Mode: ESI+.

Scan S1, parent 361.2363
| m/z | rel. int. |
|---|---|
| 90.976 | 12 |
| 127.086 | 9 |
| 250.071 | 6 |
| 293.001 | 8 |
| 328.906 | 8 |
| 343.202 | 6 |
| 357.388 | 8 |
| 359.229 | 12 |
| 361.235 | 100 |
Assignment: Best ion formula, uncertain: C22H33O4+. A better scan would help confirm this. RT 8.8 min.

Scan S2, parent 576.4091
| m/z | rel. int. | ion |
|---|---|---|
| 87.044 | 2 | C4H7O2+ |
| 89.060 | 12 | C4H9O2+ |
| 133.088 | 9 |  |
| 139.083 | 2 |  |
| 148.087 | 3 |  |
| 149.100 | 2 |  |
| 165.089 | 8 |  |
| 175.089 | 2 |  |
| 177.129 | 2 |  |
| 191.112 | 2 |  |
| 195.123 | 2 | C8H19O5+ |
| 210.115 | 3 |  |
| 233.189 | 12 |  |
| 234.198 | 3 |  |
| 246.994 | 3 |  |
| 277.221 | 8 |  |
| 277.253 | 3 | C19H33O+ |
| 321.242 | 2 |  |
| 447.259 | 3 | C22H39O9+ |
| 559.387 | 29 | C30H55O9+ |
| 560.386 | 6 |  |
| 576.410 | 100 | C30H58NO9+ (precursor) |
Assignment: Ion formula C30H58NO9+; adduct and structure open. A better scan would help confirm this. Confidence 0.98. RT 8.8 min.

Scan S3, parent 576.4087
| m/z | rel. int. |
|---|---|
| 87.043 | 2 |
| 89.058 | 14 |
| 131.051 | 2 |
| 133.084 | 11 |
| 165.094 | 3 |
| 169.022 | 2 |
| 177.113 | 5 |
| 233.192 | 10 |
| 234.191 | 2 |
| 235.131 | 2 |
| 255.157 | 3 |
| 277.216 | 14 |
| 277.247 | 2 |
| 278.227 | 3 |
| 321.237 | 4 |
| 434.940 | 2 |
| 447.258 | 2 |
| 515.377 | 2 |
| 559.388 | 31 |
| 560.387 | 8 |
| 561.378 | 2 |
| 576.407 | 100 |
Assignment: Ion formula C30H58NO9+; adduct and structure open. A better scan would help confirm this. RT 8.8 min.

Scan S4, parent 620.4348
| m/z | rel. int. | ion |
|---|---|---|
| 89.058 | 11 | C4H9O2+ |
| 119.085 | 1 | C9H11+ |
| 121.063 | 2 |  |
| 131.066 | 2 |  |
| 133.086 | 8 | C6H13O3+ |
| 134.087 | 2 |  |
| 165.090 | 3 |  |
| 177.119 | 2 |  |
| 209.124 | 2 |  |
| 221.135 | 2 |  |
| 227.987 | 1 |  |
| 233.190 | 11 |  |
| 234.206 | 3 | C12H28NO3+ |
| 265.169 | 2 |  |
| 277.217 | 10 | C18H29O2+ |
| 321.235 | 3 |  |
| 491.282 | 5 | C24H43O10+ |
| 556.993 | 2 |  |
| 603.409 | 12 | C32H59O10+ |
| 604.407 | 4 | C31H58NO10+ |
| 605.415 | 2 |  |
| 620.436 | 100 | C32H62NO10+ (precursor) |
Assignment: Best ion formula, uncertain: C32H62NO10+. Confidence 0.57. RT 8.9 min.

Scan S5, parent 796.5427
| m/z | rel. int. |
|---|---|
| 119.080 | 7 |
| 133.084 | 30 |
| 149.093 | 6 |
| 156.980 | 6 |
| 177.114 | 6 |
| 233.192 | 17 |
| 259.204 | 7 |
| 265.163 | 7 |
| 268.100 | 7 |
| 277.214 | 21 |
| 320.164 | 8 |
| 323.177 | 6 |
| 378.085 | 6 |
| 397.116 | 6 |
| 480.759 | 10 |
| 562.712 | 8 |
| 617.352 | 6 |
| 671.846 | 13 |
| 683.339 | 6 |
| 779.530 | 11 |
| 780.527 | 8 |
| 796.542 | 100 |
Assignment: Best ion formula, uncertain: C40H78NO14+. A better scan would help confirm this. RT 8.9 min.

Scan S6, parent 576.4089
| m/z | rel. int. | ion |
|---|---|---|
| 87.022 | 3 |  |
| 89.059 | 7 | C4H9O2+ |
| 121.065 | 13 |  |
| 133.085 | 12 | C6H13O3+ |
| 147.082 | 3 |  |
| 165.093 | 2 |  |
| 177.111 | 5 |  |
| 209.117 | 3 | C12H17O3+ |
| 221.138 | 3 | C10H21O5+ |
| 233.188 | 12 |  |
| 234.197 | 3 |  |
| 255.172 | 4 | C18H23O+ |
| 277.181 | 4 |  |
| 277.221 | 8 |  |
| 429.228 | 3 |  |
| 447.262 | 3 |  |
| 515.372 | 3 |  |
| 548.951 | 3 |  |
| 559.384 | 24 | C30H55O9+ |
| 560.387 | 15 |  |
| 560.433 | 3 |  |
| 576.406 | 100 | C30H58NO9+ (precursor) |
Assignment: Likely Anapoe-X-114, CC(C)(C)CC(C)(C)c1ccc(OCCOCCOCCOCCOCCOCCOCCOCCO)cc1 (C30H54O9, [M+NH4]+). Likely class: Benzene and substituted derivatives. Confidence 0.71. RT 8.9 min.
Ranked candidates for C30H54O9 [M+NH4]+: Anapoe-X-114, CC(C)(C)CC(C)(C)c1ccc(OCCOCCOCCOCCOCCOCCOCCOCCO)cc1 0.71 | CCCCCCCCc1ccc(OCCOCCOCCOCCOCCOCCOCCOCCO)cc1 0.04 | not listed 0.25

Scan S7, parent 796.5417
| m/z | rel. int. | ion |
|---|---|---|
| 87.039 | 7 |  |
| 89.046 | 7 |  |
| 89.066 | 9 |  |
| 118.075 | 10 |  |
| 133.085 | 28 | C6H13O3+ |
| 171.073 | 10 |  |
| 199.087 | 7 |  |
| 221.137 | 8 | C10H21O5+ |
| 232.089 | 7 |  |
| 233.188 | 20 |  |
| 234.205 | 7 | C12H28NO3+ |
| 243.119 | 7 |  |
| 263.131 | 8 |  |
| 271.157 | 13 |  |
| 277.208 | 7 |  |
| 552.311 | 7 |  |
| 565.271 | 7 |  |
| 629.447 | 8 | C31H65O12+ |
| 704.469 | 7 |  |
| 776.419 | 7 |  |
| 779.515 | 11 | C40H75O14+ |
| 796.539 | 100 | C40H78NO14+ (precursor) |
Assignment: Best ion formula, uncertain: C40H78NO14+. A better scan would help confirm this. Confidence 0.76. RT 8.9 min.
Ranked candidates for C40H74O14 [M+NH4]+: CCCCCCCCc1ccc(OCCOCCOCCOCCOCCOCCOCCOCCOCCOCCOCCOCCOCCO)cc1 0.10 | Triton X-100.13, CC(C)(C)CC(C)(C)c1ccc(OCCOCCOCCOCCOCCOCCOCCOCCOCCOCCOCCOCCOCCO)cc1 0.09 | not listed 0.81

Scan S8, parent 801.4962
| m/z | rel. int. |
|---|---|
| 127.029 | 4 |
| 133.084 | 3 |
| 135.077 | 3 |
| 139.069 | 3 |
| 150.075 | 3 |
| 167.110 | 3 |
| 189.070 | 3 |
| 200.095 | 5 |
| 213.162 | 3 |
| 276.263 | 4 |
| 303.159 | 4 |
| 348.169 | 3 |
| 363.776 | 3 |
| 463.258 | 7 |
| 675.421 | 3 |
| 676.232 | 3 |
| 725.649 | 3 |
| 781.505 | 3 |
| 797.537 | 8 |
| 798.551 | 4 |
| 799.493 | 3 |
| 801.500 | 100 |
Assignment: Best ion formula, uncertain: C40H74NaO14+. This ion alone may not settle the call. RT 8.9 min.

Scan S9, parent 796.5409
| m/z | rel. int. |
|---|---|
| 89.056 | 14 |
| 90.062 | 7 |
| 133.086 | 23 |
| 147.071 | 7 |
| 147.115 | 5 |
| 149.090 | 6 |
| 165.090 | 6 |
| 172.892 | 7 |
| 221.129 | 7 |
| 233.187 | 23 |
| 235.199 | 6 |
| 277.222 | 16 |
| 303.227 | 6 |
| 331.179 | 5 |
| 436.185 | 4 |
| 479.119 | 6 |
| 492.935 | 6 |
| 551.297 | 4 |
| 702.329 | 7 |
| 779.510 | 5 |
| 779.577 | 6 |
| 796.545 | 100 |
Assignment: Best ion formula, uncertain: C40H78NO14+. A better scan would help confirm this. RT 8.9 min.

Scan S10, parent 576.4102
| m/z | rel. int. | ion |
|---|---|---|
| 89.059 | 9 | C4H9O2+ |
| 121.064 | 6 |  |
| 133.087 | 13 |  |
| 148.087 | 3 |  |
| 163.113 | 3 | C11H15O+ |
| 165.092 | 9 |  |
| 177.117 | 3 |  |
| 209.118 | 10 | C12H17O3+ |
| 211.130 | 3 |  |
| 233.192 | 31 |  |
| 277.216 | 18 | C18H29O2+ |
| 321.245 | 3 |  |
| 337.862 | 3 |  |
| 361.264 | 3 |  |
| 419.331 | 3 |  |
| 447.262 | 7 | C22H39O9+ |
| 448.271 | 5 |  |
| 515.367 | 4 |  |
| 543.494 | 3 |  |
| 559.384 | 26 | C30H55O9+ |
| 560.393 | 7 |  |
| 576.411 | 100 | C30H58NO9+ (precursor) |
Assignment: Ion formula C30H58NO9+; adduct and structure open. Likely class: Benzene and substituted derivatives. Confidence 1.00. RT 8.9 min.

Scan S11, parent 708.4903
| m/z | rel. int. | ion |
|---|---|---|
| 89.058 | 4 | C4H9O2+ |
| 117.068 | 1 | C9H9+ |
| 133.087 | 4 | C6H13O3+ |
| 147.080 | 4 | C10H11O+ |
| 175.101 | 1 |  |
| 177.112 | 4 |  |
| 221.137 | 2 | C10H21O5+ |
| 233.193 | 3 |  |
| 234.195 | 1 |  |
| 255.154 | 2 |  |
| 259.208 | 1 |  |
| 271.147 | 1 | C21H19+ |
| 277.211 | 2 |  |
| 309.178 | 1 |  |
| 327.200 | 1 | C14H31O8+ |
| 647.439 | 1 | C34H63O11+ |
| 659.968 | 1 |  |
| 664.470 | 2 |  |
| 669.437 | 2 |  |
| 691.460 | 10 | C36H67O12+ |
| 692.462 | 2 |  |
| 708.489 | 100 | C36H70NO12+ (precursor) |
Assignment: Ion C36H70NO12+, likely [M+NH4]+ of C36H66O12; structure open. A better scan would help confirm this. Confidence 0.89. RT 9.0 min.
Ranked candidates for C36H66O12 [M+NH4]+: Octoxynol-11, CC(C)(C)CC(C)(C)c1ccc(OCCOCCOCCOCCOCCOCCOCCOCCOCCOCCOCCO)cc1 0.42 | CCCCCCCCc1ccc(OCCOCCOCCOCCOCCOCCOCCOCCOCCOCCOCCO)cc1 0.09 | not listed 0.49

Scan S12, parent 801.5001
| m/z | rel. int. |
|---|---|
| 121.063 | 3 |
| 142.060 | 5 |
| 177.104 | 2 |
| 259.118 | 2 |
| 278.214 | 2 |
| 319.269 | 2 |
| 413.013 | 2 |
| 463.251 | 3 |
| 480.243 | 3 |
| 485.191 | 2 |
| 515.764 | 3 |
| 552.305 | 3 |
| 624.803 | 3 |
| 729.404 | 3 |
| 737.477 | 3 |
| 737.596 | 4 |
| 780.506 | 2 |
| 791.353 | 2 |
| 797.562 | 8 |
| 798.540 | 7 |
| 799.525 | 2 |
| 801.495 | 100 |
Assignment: Best ion formula, uncertain: C40H74NaO14+. This ion alone may not settle the call. RT 9.0 min.

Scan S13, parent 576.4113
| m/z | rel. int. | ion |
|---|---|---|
| 89.062 | 4 |  |
| 90.061 | 2 |  |
| 107.070 | 2 | C4H11O3+ |
| 119.095 | 2 |  |
| 121.064 | 5 |  |
| 133.085 | 5 | C6H13O3+ |
| 165.090 | 11 |  |
| 177.113 | 2 |  |
| 233.189 | 12 |  |
| 234.193 | 4 |  |
| 259.209 | 3 |  |
| 262.114 | 2 |  |
| 277.216 | 9 | C18H29O2+ |
| 279.215 | 2 | C14H31O5+ |
| 327.199 | 2 | C14H31O8+ |
| 344.932 | 2 |  |
| 409.290 | 2 |  |
| 553.258 | 2 |  |
| 559.381 | 33 | C30H55O9+ |
| 560.397 | 2 |  |
| 561.397 | 2 |  |
| 576.409 | 100 | C30H58NO9+ (precursor) |
Assignment: Tentatively Anapoe-X-114, CC(C)(C)CC(C)(C)c1ccc(OCCOCCOCCOCCOCCOCCOCCOCCO)cc1 (C30H54O9, [M+NH4]+). A better scan would help confirm this. Confidence 0.53. RT 9.0 min.
Ranked candidates for C30H54O9 [M+NH4]+: Anapoe-X-114, CC(C)(C)CC(C)(C)c1ccc(OCCOCCOCCOCCOCCOCCOCCOCCO)cc1 0.53 | CCCCCCCCc1ccc(OCCOCCOCCOCCOCCOCCOCCOCCO)cc1 0.04 | not listed 0.43

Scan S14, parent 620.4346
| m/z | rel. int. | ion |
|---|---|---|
| 87.049 | 1 |  |
| 89.059 | 3 | C4H9O2+ |
| 121.064 | 3 |  |
| 133.086 | 3 | C6H13O3+ |
| 159.120 | 1 |  |
| 165.091 | 1 |  |
| 167.108 | 1 |  |
| 177.111 | 3 |  |
| 178.122 | 1 | C11H16NO+ |
| 209.119 | 1 |  |
| 231.180 | 1 |  |
| 233.188 | 7 |  |
| 277.215 | 5 | C18H29O2+ |
| 278.219 | 2 |  |
| 321.235 | 2 |  |
| 371.241 | 1 | C20H35O6+ |
| 491.282 | 2 | C24H43O10+ |
| 492.283 | 1 | C23H42NO10+ |
| 603.412 | 18 | C32H59O10+ |
| 604.410 | 7 |  |
| 605.401 | 1 |  |
| 620.435 | 100 | C32H62NO10+ (precursor) |
Assignment: Tentatively Igepal CA, CC(C)(C)CC(C)(C)c1ccc(OCCOCCOCCOCCOCCOCCOCCOCCOCCO)cc1 (C32H58O10, [M+NH4]+). Confidence 0.56. RT 9.0 min.
Ranked candidates for C32H58O10 [M+NH4]+: Igepal CA, CC(C)(C)CC(C)(C)c1ccc(OCCOCCOCCOCCOCCOCCOCCOCCOCCO)cc1 0.56 | CCCCCCCCc1ccc(OCCOCCOCCOCCOCCOCCOCCOCCOCCO)cc1 0.13 | not listed 0.31

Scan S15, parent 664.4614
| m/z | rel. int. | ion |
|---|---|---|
| 89.059 | 28 | C4H9O2+ |
| 119.041 | 3 |  |
| 121.064 | 9 |  |
| 133.087 | 10 | C6H13O3+ |
| 135.080 | 3 | C9H11O+ |
| 145.056 | 3 |  |
| 165.087 | 4 |  |
| 177.113 | 5 |  |
| 178.130 | 3 |  |
| 209.122 | 8 |  |
| 221.130 | 5 | C17H17+ |
| 233.191 | 24 |  |
| 247.207 | 4 | C17H27O+ |
| 259.212 | 5 |  |
| 265.168 | 7 |  |
| 277.221 | 6 |  |
| 309.189 | 4 | C14H29O7+ |
| 315.194 | 3 | C20H27O3+ |
| 365.260 | 3 |  |
| 647.439 | 18 | C34H63O11+ |
| 648.432 | 7 | C33H62NO11+ |
| 664.459 | 100 | C34H66NO11+ (precursor) |
Assignment: Best ion formula, uncertain: C34H66NO11+. A better scan would help confirm this. Confidence 0.89. RT 9.0 min.

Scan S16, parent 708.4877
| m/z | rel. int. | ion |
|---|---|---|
| 87.045 | 8 | C4H7O2+ |
| 89.059 | 26 | C4H9O2+ |
| 102.054 | 4 |  |
| 119.048 | 9 | C8H7O+ |
| 121.057 | 10 |  |
| 133.085 | 19 | C6H13O3+ |
| 147.084 | 4 |  |
| 148.085 | 4 |  |
| 177.128 | 5 | C12H17O+ |
| 189.087 | 4 |  |
| 221.138 | 7 | C10H21O5+ |
| 233.191 | 25 |  |
| 235.121 | 4 |  |
| 259.120 | 5 |  |
| 277.213 | 11 | C18H29O2+ |
| 375.194 | 4 | C25H27O3+ |
| 391.176 | 5 | C14H31O12+ |
| 485.281 | 4 |  |
| 691.470 | 16 |  |
| 692.468 | 5 |  |
| 693.476 | 4 |  |
| 708.483 | 100 | C36H70NO12+ (precursor) |
Assignment: Ion C36H70NO12+, likely [M+NH4]+ of C36H66O12; structure open. A better scan would help confirm this. Confidence 0.91. RT 9.0 min.
Ranked candidates for C36H66O12 [M+NH4]+: Octoxynol-11, CC(C)(C)CC(C)(C)c1ccc(OCCOCCOCCOCCOCCOCCOCCOCCOCCOCCOCCO)cc1 0.16 | CCCCCCCCc1ccc(OCCOCCOCCOCCOCCOCCOCCOCCOCCOCCOCCO)cc1 0.16 | not listed 0.68

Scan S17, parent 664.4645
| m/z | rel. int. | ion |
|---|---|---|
| 87.041 | 9 |  |
| 89.033 | 2 |  |
| 89.058 | 17 |  |
| 121.067 | 4 |  |
| 133.083 | 15 |  |
| 147.083 | 4 |  |
| 149.096 | 4 | C10H13O+ |
| 167.102 | 3 |  |
| 175.100 | 3 |  |
| 177.111 | 8 |  |
| 207.018 | 2 |  |
| 233.189 | 19 |  |
| 234.195 | 6 |  |
| 277.183 | 3 |  |
| 277.216 | 9 | C18H29O2+ |
| 321.242 | 3 | C20H33O3+ |
| 347.167 | 2 | C16H27O8+ |
| 357.860 | 2 |  |
| 535.306 | 4 | C26H47O11+ |
| 647.431 | 11 | C34H63O11+ |
| 648.440 | 3 |  |
| 664.462 | 100 | C34H66NO11+ (precursor) |
Assignment: Best ion formula, uncertain: C34H66NO11+. Confidence 0.57. RT 9.0 min.
Ranked candidates for C34H62O11 [M+NH4]+: CCCCCCCCc1ccc(OCCOCCOCCOCCOCCOCCOCCOCCOCCOCCO)cc1 0.15 | Oxtoxynol-10, CC(C)(C)CC(C)(C)c1ccc(OCCOCCOCCOCCOCCOCCOCCOCCOCCOCCO)cc1 0.07 | CC(C)(C)c1ccc(OCCOCCOCCOCCOCCOCCOCCOCCOCCOCCO)c(C(C)(C)C)c1 0.03 | not listed 0.75

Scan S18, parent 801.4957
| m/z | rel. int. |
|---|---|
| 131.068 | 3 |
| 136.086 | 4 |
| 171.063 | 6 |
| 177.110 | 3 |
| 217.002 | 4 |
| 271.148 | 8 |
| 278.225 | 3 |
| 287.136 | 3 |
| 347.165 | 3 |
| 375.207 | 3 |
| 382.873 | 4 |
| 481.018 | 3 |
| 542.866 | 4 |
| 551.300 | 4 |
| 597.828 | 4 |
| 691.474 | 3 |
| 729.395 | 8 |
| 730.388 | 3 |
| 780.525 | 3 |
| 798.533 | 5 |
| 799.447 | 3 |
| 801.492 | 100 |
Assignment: Best ion formula, uncertain: C40H74NaO14+. This ion alone may not settle the call. RT 9.0 min.

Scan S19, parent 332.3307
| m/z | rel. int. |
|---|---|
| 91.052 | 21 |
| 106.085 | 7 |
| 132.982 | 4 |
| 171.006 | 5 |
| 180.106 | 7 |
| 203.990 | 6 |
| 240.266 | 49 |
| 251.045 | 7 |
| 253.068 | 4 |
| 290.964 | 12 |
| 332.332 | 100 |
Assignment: Tentatively Benzyl-dimethyl-tetradecylammonium, CCCCCCCCCCCCCC[N+](C)(C)Cc1ccccc1 or a related isomer (C23H42N, [M]+). RT 9.0 min.

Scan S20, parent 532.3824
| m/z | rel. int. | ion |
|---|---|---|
| 89.057 | 26 |  |
| 90.040 | 3 |  |
| 93.068 | 4 |  |
| 121.064 | 6 |  |
| 127.039 | 4 | C6H7O3+ |
| 133.084 | 20 |  |
| 147.081 | 6 | C10H11O+ |
| 165.089 | 8 |  |
| 177.116 | 8 |  |
| 209.118 | 8 | C12H17O3+ |
| 233.190 | 25 |  |
| 234.191 | 5 |  |
| 277.215 | 16 | C18H29O2+ |
| 278.221 | 7 |  |
| 403.235 | 10 | C20H35O8+ |
| 404.233 | 4 |  |
| 504.457 | 4 |  |
| 515.357 | 63 | C28H51O8+ |
| 516.344 | 4 |  |
| 516.379 | 6 |  |
| 529.284 | 4 |  |
| 532.383 | 100 | C28H54NO8+ (precursor) |
Assignment: Likely CC(C)(C)CC(C)(C)c1ccc(OCCOCCOCCOCCOCCOCCOCCO)cc1 (C28H50O8, [M+NH4]+). Confidence 0.72. RT 9.0 min.
Ranked candidates for C28H50O8 [M+NH4]+: CC(C)(C)CC(C)(C)c1ccc(OCCOCCOCCOCCOCCOCCOCCO)cc1 0.72 | CCCCCC(C)(C)c1ccc(OCCOCCOCCOCCOCCOCCOCCO)cc1 0.04 | not listed 0.24

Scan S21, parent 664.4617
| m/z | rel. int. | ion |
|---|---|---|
| 87.045 | 4 | C4H7O2+ |
| 89.057 | 15 |  |
| 121.062 | 7 |  |
| 133.086 | 15 | C6H13O3+ |
| 134.080 | 2 |  |
| 163.112 | 2 | C11H15O+ |
| 175.094 | 3 |  |
| 177.109 | 3 |  |
| 178.127 | 2 |  |
| 209.111 | 3 |  |
| 227.131 | 2 |  |
| 233.189 | 7 |  |
| 262.102 | 2 |  |
| 277.215 | 8 | C18H29O2+ |
| 278.222 | 2 |  |
| 303.242 | 2 |  |
| 321.256 | 2 | C24H33+ |
| 435.219 | 3 | C20H35O10+ |
| 535.311 | 4 | C26H47O11+ |
| 647.436 | 13 | C34H63O11+ |
| 648.444 | 4 |  |
| 664.462 | 100 | C34H66NO11+ (precursor) |
Assignment: Best ion formula, uncertain: C34H66NO11+. Confidence 0.57. RT 9.0 min.
Ranked candidates for C34H62O11 [M+NH4]+: Oxtoxynol-10, CC(C)(C)CC(C)(C)c1ccc(OCCOCCOCCOCCOCCOCCOCCOCCOCCOCCO)cc1 0.07 | CC(C)(C)c1ccc(OCCOCCOCCOCCOCCOCCOCCOCCOCCOCCO)c(C(C)(C)C)c1 0.07 | CCCCCCCCc1ccc(OCCOCCOCCOCCOCCOCCOCCOCCOCCOCCO)cc1 0.05 | not listed 0.81

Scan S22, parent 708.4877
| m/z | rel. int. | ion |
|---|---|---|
| 87.044 | 5 | C4H7O2+ |
| 89.057 | 12 |  |
| 121.064 | 7 |  |
| 131.067 | 5 |  |
| 132.830 | 3 |  |
| 133.085 | 18 | C6H13O3+ |
| 147.077 | 6 |  |
| 148.079 | 4 |  |
| 177.105 | 3 |  |
| 209.111 | 4 |  |
| 227.115 | 3 |  |
| 233.190 | 16 |  |
| 259.210 | 4 |  |
| 277.217 | 17 | C18H29O2+ |
| 278.213 | 6 | C17H28NO2+ |
| 409.751 | 3 |  |
| 459.295 | 3 | C24H43O8+ |
| 463.244 | 4 |  |
| 479.069 | 3 |  |
| 691.463 | 10 | C36H67O12+ |
| 692.464 | 5 |  |
| 708.485 | 100 | C36H70NO12+ (precursor) |
Assignment: Best ion formula, uncertain: C36H70NO12+. Confidence 0.57. RT 9.0 min.
Ranked candidates for C36H66O12 [M+NH4]+: Octoxynol-11, CC(C)(C)CC(C)(C)c1ccc(OCCOCCOCCOCCOCCOCCOCCOCCOCCOCCOCCO)cc1 0.18 | CCCCCCCCc1ccc(OCCOCCOCCOCCOCCOCCOCCOCCOCCOCCOCCO)cc1 0.04 | not listed 0.78

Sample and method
Instrument: maXis 4G
Study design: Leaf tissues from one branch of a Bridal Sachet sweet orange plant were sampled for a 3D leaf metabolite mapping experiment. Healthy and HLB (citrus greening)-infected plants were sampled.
Run type: blank
Study: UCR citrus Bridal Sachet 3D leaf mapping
